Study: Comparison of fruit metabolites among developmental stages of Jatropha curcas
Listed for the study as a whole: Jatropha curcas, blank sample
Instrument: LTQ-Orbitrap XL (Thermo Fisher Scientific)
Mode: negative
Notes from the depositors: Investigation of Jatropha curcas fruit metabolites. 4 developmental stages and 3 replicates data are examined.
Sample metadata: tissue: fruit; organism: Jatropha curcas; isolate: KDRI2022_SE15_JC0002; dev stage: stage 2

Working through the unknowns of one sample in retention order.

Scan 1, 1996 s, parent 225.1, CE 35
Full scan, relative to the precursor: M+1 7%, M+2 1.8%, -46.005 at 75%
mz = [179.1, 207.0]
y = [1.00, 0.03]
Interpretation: Tentative composition C7H13O8-. This scan alone may not settle the call.

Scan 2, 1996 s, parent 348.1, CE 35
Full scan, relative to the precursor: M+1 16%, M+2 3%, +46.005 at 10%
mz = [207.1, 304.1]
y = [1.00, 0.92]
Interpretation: Tentative composition C16H18N3O4S-. This scan alone may not settle the call.

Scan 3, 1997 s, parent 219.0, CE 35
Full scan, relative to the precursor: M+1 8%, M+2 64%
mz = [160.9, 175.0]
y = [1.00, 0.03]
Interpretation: Composition C8H5Cl2O3-; not identified further. This scan alone may not settle the call.

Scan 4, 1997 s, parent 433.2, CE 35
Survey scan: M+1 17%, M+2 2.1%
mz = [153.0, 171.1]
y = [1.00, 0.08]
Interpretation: Tentative composition C21H38O7P-. This scan alone may not settle the call.

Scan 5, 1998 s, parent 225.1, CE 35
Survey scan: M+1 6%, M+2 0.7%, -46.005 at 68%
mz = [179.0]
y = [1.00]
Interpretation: Tentative composition C7H13O8-. This ion alone may not settle the call.

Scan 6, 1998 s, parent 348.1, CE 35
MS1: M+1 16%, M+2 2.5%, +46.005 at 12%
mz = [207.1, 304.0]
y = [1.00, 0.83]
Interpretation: Tentatively Ampicillin, CC1(C)SC2C(NC(=O)C(N)c3ccccc3)C(=O)N2C1C(=O)O or a related isomer (C16H19N3O4S, [M-H]-). This scan alone may not settle the call. Confidence 0.56.
Ranked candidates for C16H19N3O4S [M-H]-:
- Ampicillin, CC1(C)SC2C(NC(=O)C(N)c3ccccc3)C(=O)N2C1C(=O)O 0.56
- CC1(C)SC2CN(NC(=O)Cc3ccccc3)C(=O)N2C1C(=O)O 0.06
- Penicillin T, CC1(C)SC2C(NC(=O)Cc3ccc(N)cc3)C(=O)N2C1C(=O)O 0.06
- cephradine, CC1=C(C(=O)O)N2C(=O)C(NC(=O)C(N)C3=CCC=CC3)C2SC1 0.04
- other 0.28

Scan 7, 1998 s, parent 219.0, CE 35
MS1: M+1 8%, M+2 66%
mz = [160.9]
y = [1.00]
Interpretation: Tentative composition C8H5Cl2O3-.

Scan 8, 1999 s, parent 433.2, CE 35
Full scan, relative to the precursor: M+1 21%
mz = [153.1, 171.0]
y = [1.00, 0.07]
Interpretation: Tentatively the lipid LPA 18:2 (C21H39O7P, [M-H]-). This scan alone may not settle the call. Confidence 0.67.

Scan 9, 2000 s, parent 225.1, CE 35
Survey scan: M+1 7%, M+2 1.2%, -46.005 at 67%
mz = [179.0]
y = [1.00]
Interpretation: Tentative composition C7H13O8-.

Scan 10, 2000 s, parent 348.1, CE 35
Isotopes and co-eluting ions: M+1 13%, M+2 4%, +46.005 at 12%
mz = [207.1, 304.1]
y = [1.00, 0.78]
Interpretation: Tentative composition C16H18N3O4S-. This scan alone may not settle the call.

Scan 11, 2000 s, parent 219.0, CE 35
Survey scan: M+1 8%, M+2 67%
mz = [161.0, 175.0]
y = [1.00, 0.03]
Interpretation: Tentative composition C8H5Cl2O3-. This scan alone may not settle the call.

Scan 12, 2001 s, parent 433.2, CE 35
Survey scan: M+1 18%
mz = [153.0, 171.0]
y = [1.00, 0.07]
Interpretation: Tentatively the lipid LPA 18:2 (C21H39O7P, [M-H]-). This scan alone may not settle the call. Confidence 0.67.

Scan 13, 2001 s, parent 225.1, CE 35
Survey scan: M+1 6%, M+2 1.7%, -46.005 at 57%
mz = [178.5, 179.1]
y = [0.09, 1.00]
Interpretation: Tentative composition C7H13O8-. This ion alone may not settle the call.

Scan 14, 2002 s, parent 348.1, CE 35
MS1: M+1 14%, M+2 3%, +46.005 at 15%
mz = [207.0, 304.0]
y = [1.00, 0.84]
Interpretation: Tentatively Ampicillin, CC1(C)SC2C(NC(=O)C(N)c3ccccc3)C(=O)N2C1C(=O)O or a related isomer (C16H19N3O4S, [M-H]-). This scan alone may not settle the call. Confidence 0.56.
Ranked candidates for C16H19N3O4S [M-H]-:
- Ampicillin, CC1(C)SC2C(NC(=O)C(N)c3ccccc3)C(=O)N2C1C(=O)O 0.56
- CC1(C)SC2CN(NC(=O)Cc3ccccc3)C(=O)N2C1C(=O)O 0.06
- Penicillin T, CC1(C)SC2C(NC(=O)Cc3ccc(N)cc3)C(=O)N2C1C(=O)O 0.06
- cephradine, CC1=C(C(=O)O)N2C(=O)C(NC(=O)C(N)C3=CCC=CC3)C2SC1 0.04
- other 0.28

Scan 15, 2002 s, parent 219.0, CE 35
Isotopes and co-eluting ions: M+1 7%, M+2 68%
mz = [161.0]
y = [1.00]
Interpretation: Composition C8H5Cl2O3-; not identified further. This scan alone may not settle the call.

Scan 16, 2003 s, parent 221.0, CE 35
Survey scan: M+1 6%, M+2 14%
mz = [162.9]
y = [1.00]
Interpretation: Tentative composition C8H5Cl2O3-. The selected precursor is its M+2 isotope peak.

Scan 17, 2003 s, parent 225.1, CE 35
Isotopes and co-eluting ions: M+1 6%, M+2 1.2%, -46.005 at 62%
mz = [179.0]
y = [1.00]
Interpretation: Tentative composition C7H13O8-. This ion alone may not settle the call.

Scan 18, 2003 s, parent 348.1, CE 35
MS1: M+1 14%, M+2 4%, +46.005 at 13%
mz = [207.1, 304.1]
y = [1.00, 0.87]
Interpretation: Tentatively Ampicillin, CC1(C)SC2C(NC(=O)C(N)c3ccccc3)C(=O)N2C1C(=O)O or a related isomer (C16H19N3O4S, [M-H]-). This scan alone may not settle the call. Confidence 0.56.
Ranked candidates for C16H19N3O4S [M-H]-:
- Ampicillin, CC1(C)SC2C(NC(=O)C(N)c3ccccc3)C(=O)N2C1C(=O)O 0.56
- CC1(C)SC2CN(NC(=O)Cc3ccccc3)C(=O)N2C1C(=O)O 0.06
- Penicillin T, CC1(C)SC2C(NC(=O)Cc3ccc(N)cc3)C(=O)N2C1C(=O)O 0.06
- cephradine, CC1=C(C(=O)O)N2C(=O)C(NC(=O)C(N)C3=CCC=CC3)C2SC1 0.04
- other 0.28

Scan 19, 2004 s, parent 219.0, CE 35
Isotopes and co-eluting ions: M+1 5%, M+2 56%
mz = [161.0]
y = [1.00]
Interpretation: Tentative composition C8H5Cl2O3-. This scan alone may not settle the call.

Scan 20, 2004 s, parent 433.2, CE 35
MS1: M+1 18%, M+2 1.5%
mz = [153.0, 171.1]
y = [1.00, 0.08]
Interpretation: Tentatively the lipid LPA 18:2 (C21H39O7P, [M-H]-). Confidence 0.65.

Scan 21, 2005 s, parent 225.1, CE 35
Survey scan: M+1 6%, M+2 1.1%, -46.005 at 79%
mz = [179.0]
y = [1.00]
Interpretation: Tentative composition C7H13O8-. This ion alone may not settle the call.

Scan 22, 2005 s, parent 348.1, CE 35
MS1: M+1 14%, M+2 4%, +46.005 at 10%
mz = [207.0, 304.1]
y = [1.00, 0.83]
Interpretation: Tentatively Ampicillin, CC1(C)SC2C(NC(=O)C(N)c3ccccc3)C(=O)N2C1C(=O)O or a related isomer (C16H19N3O4S, [M-H]-). This scan alone may not settle the call. Confidence 0.56.
Ranked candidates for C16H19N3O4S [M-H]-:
- Ampicillin, CC1(C)SC2C(NC(=O)C(N)c3ccccc3)C(=O)N2C1C(=O)O 0.56
- CC1(C)SC2CN(NC(=O)Cc3ccccc3)C(=O)N2C1C(=O)O 0.06
- Penicillin T, CC1(C)SC2C(NC(=O)Cc3ccc(N)cc3)C(=O)N2C1C(=O)O 0.06
- cephradine, CC1=C(C(=O)O)N2C(=O)C(NC(=O)C(N)C3=CCC=CC3)C2SC1 0.04
- other 0.28
